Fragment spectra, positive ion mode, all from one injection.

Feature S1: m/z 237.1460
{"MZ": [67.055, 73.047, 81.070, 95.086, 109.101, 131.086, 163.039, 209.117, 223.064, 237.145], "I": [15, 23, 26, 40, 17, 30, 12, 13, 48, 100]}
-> Fragments with one fitting formula: 109.101 C8H13+, 95.086 C7H11+, 81.070 C6H9+, 67.055 C5H7+. The spectrum may be mixed. RT = 414 s Energy setting: 40.

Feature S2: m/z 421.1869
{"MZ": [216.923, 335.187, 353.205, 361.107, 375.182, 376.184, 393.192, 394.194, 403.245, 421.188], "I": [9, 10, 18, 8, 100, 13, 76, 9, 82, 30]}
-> Ion formula probably C15H29N6O6S+. This spectrum alone may not be enough to confirm it. The spectrum may be mixed. RT = 415 s Energy setting: 40.
Chance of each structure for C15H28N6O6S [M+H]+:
  16% Arg-Asp-Met, CSCCC(NC(=O)C(CC(=O)O)NC(=O)C(N)CCCN=C(N)N)C(=O)O
  84% not listed
Peak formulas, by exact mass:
  335.187 = C12H27N6O3S+ (loss of C3H2O3)
  375.182 = C14H27N6O4S+ (loss of CH2O2)
  393.192 = C14H29N6O5S+ (loss of CO)
  421.188 = precursor

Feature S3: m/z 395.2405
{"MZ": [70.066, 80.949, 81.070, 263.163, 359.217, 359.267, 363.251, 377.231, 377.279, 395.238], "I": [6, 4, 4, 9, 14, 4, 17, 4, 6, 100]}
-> Fragments with one fitting formula: 81.070 C6H9+, 70.066 C4H8N+. Possible markers: 70.066 (proline immonium). The spectrum may be mixed. RT = 415 s Energy setting: 40.

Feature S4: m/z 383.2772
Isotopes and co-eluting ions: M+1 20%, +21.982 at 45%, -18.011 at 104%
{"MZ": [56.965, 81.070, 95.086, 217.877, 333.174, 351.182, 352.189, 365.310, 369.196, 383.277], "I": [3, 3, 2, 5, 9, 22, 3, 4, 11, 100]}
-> Fragments with one fitting formula: 95.086 C7H11+, 81.070 C6H9+. RT = 416 s Energy setting: 40.

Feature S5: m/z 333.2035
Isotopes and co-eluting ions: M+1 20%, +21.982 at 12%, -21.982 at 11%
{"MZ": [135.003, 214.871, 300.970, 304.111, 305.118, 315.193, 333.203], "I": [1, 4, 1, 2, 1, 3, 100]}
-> Ion C18H30NaO4+, likely [M+Na]+ of C18H30O4; structure open. RT = 416 s Energy setting: 40.

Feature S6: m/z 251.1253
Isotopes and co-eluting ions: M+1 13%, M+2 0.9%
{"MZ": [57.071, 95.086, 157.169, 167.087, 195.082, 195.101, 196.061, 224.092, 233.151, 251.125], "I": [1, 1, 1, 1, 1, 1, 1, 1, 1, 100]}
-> Ion formula C12H20NaO4+; adduct and structure open. A better scan would help confirm this. RT = 416 s Energy setting: 40.

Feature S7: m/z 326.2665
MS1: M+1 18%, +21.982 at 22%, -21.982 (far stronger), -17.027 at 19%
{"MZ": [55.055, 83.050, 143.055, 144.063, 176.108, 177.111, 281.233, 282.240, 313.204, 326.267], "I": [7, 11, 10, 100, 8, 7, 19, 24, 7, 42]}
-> Ion formula probably C17H37NNaO3+. Another ion of the same compound would help confirm this. RT = 416 s Energy setting: 40.
Peak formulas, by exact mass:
  55.055 = C4H7+
  83.050 = C5H7O+
  144.063 = C4H11NNaO3+
  282.240 = C15H33NNaO2+ (loss of C2H4O)
  326.267 = precursor

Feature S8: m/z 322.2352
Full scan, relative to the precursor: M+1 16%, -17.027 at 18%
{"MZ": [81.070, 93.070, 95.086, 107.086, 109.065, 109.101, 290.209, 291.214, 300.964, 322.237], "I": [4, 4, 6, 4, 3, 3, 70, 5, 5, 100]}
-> Neutral losses: CH4O to 290.209. Fragments with one fitting formula: 107.086 C8H11+, 95.086 C7H11+, 93.070 C7H9+, 81.070 C6H9+. RT = 416 s Energy setting: 40.

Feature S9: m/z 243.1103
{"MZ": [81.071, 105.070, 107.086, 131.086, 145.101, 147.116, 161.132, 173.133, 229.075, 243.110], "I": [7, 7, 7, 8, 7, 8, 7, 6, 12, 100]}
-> Fragments with one fitting formula: 145.101 C11H13+, 131.086 C10H11+, 107.086 C8H11+, 105.070 C8H9+, 81.071 C6H9+. The spectrum may be mixed. RT = 416 s Energy setting: 40.

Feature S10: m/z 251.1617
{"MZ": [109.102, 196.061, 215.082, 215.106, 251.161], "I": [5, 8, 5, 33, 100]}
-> Ion formula probably C13H24NaO3+. Possibly formed in the source. The spectrum may be mixed. RT = 417 s Energy setting: 40.

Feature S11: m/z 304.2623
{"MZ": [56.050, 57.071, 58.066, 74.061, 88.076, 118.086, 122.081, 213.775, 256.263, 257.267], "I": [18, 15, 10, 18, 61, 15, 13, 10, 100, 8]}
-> Ion formula probably C18H35NNaO+. Another ion of the same compound would help confirm this. The spectrum may be mixed. RT = 417 s Energy setting: 40.
Peak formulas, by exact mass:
  56.050 = C3H6N+
  57.071 = C4H9+
  58.066 = C3H8N+
  74.061 = C3H8NO+
  88.076 = C4H10NO+
  256.263 = C16H34NO+ (loss of C2HNa)

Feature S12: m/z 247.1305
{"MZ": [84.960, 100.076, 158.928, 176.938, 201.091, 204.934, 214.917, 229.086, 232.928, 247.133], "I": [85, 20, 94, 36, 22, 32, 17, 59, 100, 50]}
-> Ion formula probably C13H20NaO3+. A better scan would help confirm this. Some main peaks are unassigned, so the spectrum may be mixed. The spectrum may be mixed. RT = 417 s Energy setting: 40.

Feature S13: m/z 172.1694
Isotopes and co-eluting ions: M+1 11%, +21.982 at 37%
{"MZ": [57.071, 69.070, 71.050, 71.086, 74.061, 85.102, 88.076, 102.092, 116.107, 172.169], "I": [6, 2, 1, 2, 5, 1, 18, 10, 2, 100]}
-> [M+H]+ of C10H21NO, probably Decanamide, CCCCCCCCCC(N)=O. RT = 417 s Energy setting: 40.
Chance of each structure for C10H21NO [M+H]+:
  74% Decanamide, CCCCCCCCCC(N)=O
  26% not listed
Peak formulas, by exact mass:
  57.071 = C4H9+ from *CCCC
  69.070 = C5H9+
  71.050 = C4H7O+
  71.086 = C5H11+ from *CCCCC
  74.061 = C3H8NO+ (loss of C7H14)
  85.102 = C6H13+ from *CCCCCC
  88.076 = C4H10NO+ from *CCCC(N)=O
  102.092 = C5H12NO+ from *CCCCC(N)=O
  116.107 = C6H14NO+ from *CCCCCC(N)=O
  172.169 = precursor

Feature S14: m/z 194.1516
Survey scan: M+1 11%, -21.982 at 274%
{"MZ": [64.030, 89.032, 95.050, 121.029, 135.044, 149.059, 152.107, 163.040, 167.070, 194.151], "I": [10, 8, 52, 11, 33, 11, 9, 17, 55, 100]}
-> Ion formula C10H21NNaO+; adduct and structure open. Another ion of the same compound would help confirm this. RT = 417 s Energy setting: 40.

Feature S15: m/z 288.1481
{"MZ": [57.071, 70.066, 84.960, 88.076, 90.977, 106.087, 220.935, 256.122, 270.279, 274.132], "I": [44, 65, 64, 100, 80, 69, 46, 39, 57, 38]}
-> Neutral losses: CH4O to 256.122. Fragments with one fitting formula: 106.087 C4H12NO2+, 88.076 C4H10NO+, 70.066 C4H8N+, 57.071 C4H9+. Possible markers: 70.066 (proline immonium). The spectrum may be mixed. RT = 417 s Energy setting: 40.

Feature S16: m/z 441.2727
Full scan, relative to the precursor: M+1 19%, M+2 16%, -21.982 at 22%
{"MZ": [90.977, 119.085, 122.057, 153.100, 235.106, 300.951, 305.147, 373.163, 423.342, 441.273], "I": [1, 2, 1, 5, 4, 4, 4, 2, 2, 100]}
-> Tentative formulas, best first: C24H38N2NaO4+ 0.27. RT = 417 s Energy setting: 40.

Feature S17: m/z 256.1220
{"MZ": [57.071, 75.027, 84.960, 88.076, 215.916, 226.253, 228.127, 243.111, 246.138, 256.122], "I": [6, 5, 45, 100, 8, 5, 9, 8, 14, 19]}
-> Fragments with one fitting formula: 88.076 C4H10NO+, 57.071 C4H9+. The spectrum may be mixed. RT = 417 s Energy setting: 40.

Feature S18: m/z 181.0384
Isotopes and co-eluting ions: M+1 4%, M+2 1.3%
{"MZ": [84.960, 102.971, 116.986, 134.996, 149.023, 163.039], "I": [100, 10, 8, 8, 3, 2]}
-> Reads as inorganic or metal-containing ion. RT = 418 s Energy setting: 40.

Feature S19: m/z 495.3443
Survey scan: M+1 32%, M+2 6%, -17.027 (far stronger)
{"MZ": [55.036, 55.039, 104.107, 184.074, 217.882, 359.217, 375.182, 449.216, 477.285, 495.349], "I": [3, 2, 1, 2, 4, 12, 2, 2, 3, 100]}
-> Fragments with one fitting formula: 104.107 C5H14NO+. RT = 418 s Energy setting: 40.

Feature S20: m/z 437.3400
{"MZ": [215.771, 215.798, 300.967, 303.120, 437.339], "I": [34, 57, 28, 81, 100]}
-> Ion formula probably C28H46NaO2+. Another ion of the same compound would help confirm this. The spectrum may be mixed. RT = 418 s Energy setting: 40.

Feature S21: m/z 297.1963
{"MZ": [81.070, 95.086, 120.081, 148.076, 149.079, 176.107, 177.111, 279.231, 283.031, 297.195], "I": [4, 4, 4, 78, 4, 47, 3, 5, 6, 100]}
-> Tentative formulas, best first: C19H25N2O+ 0.66. If right, neutral C19H24N2O, [M+H]+. Assuming C19H25N2O+: fragments: 176.107 C11H14NO+, 148.076 C9H10NO+, 120.081 C8H10N+, 95.086 C7H11+, 81.070 C6H9+. The spectrum may be mixed. RT = 418 s Energy setting: 40.

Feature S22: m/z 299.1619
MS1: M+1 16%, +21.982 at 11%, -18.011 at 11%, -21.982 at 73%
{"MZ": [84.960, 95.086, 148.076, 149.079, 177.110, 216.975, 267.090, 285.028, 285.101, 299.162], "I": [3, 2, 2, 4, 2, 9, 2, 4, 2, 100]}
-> Ion formula C17H24NaO3+; adduct and structure open. Another ion of the same compound would help confirm this. RT = 419 s Energy setting: 40.

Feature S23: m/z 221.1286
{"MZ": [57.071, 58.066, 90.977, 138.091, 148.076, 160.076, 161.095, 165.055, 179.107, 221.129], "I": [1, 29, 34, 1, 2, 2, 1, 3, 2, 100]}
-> Ion formula C12H17N2O2+; adduct and structure open. The spectrum may be mixed. RT = 419 s Energy setting: 40.

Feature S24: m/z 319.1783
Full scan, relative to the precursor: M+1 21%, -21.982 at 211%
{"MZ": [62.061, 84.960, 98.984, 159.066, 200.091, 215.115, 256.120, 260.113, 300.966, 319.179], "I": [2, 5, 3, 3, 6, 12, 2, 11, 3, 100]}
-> Ion formula C19H24N2NaO+; adduct and structure open. Another ion of the same compound would help confirm this. RT = 419 s Energy setting: 40.

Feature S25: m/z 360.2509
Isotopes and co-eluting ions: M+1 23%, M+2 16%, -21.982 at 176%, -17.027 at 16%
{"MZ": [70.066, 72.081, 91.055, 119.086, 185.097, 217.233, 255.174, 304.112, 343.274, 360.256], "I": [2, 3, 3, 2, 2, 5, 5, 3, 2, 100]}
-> Fragments with one fitting formula: 119.086 C9H11+, 91.055 C7H7+, 72.081 C4H10N+, 70.066 C4H8N+. Possible markers: 91.055 (benzyl or tropylium), 70.066 (proline immonium). RT = 419 s Energy setting: 40.

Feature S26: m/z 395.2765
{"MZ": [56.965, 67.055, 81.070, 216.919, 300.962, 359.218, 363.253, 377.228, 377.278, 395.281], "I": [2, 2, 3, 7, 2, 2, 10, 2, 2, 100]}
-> Fragments with one fitting formula: 81.070 C6H9+, 67.055 C5H7+. The spectrum may be mixed. RT = 419 s Energy setting: 40.

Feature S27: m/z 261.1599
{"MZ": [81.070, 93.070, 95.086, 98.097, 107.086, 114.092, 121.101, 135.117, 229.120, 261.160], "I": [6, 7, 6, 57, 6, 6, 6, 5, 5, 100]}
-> Ion C15H21N2O2+, likely [M+H]+ of C15H20N2O2; structure open. The spectrum may be mixed. RT = 419 s Energy setting: 40.
Peak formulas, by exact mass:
  81.070 = C6H9+
  93.070 = C7H9+
  95.086 = C7H11+
  98.097 = C6H12N+
  107.086 = C8H11+
  114.092 = C6H12NO+
  121.101 = C9H13+
  135.117 = C10H15+
  261.160 = precursor

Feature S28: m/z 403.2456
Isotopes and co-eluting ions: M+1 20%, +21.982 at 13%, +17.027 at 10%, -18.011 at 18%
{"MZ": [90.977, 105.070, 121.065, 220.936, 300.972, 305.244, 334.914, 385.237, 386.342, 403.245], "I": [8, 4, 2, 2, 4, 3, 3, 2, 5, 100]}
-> Ion formula probably C22H36NaO5+. RT = 420 s Energy setting: 40.

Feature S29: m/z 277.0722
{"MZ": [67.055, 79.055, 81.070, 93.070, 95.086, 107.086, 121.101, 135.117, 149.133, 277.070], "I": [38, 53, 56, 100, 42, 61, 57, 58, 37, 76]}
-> Fragments with one fitting formula: 135.117 C10H15+, 121.101 C9H13+, 107.086 C8H11+, 95.086 C7H11+, 93.070 C7H9+, 81.070 C6H9+, 79.055 C6H7+, 67.055 C5H7+. Tentative formulas, best first: C15H17OS2+ 0.36. The spectrum may be mixed. RT = 420 s Energy setting: 40.

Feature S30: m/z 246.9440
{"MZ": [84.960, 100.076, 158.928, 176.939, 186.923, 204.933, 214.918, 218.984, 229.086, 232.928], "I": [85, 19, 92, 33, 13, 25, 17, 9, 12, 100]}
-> Reads as inorganic or metal-containing ion. The spectrum may be mixed. RT = 421 s Energy setting: 40.

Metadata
Organism: Triticum aestivum
Instrument: Thermo Q Exactive HF-X Orbitrap
This injection: method: positive polarity, C18; material: grain; extract: 80% methanol; strain: Zhoumai 22; chromatography: Reversed phase; Thermo Hypersil GOLD C18 (100 x 2.1mm, 1.9um); sample source: wheat grains
Title: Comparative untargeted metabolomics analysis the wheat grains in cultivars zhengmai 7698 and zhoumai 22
